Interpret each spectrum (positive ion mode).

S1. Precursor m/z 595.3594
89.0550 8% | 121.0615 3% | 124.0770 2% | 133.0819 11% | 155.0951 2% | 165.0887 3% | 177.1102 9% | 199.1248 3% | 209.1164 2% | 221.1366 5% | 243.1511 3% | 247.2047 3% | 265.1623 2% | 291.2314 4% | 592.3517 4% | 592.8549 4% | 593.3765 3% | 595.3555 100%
Formula: undetermined. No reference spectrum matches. It comes off at 4.7 min.

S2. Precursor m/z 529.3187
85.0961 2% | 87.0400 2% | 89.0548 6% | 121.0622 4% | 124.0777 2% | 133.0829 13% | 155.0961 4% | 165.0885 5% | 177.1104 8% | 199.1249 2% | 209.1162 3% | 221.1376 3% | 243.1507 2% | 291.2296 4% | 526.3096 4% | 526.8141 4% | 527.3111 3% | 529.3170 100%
Best ion formula, uncertain: C24H49O12+. It comes off at 4.7 min.

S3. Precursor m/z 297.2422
81.0641 14% | 93.0642 4% | 95.0807 21% | 109.0965 24% | 123.1134 14% | 127.1087 22% | 135.1132 8% | 153.1221 10% | 155.1410 20% C10H19O+ | 169.1198 100% C10H17O2+ | 170.1217 10% | 209.1546 10% C13H21O2+ (C5H12O lost) | 243.2105 5% C18H27+ (3 H2O lost) | 251.2344 9% C17H31O+ (CH2O2 lost) | 261.2204 7% C18H29O+ (2 H2O lost) | 279.2310 94% C18H31O2+ (H2O lost) | 280.2350 27% | 297.2444 5% C18H33O3+ precursor
The ion is C18H33O3+. This scan alone may not settle the call. It comes off at 4.7 min.

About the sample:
Organism or sample type: Homo sapiens
Mass spectrometer: maXis
Sample metadata: material: skin; clinical group: healthy
Title: DrugMetabolism
Repository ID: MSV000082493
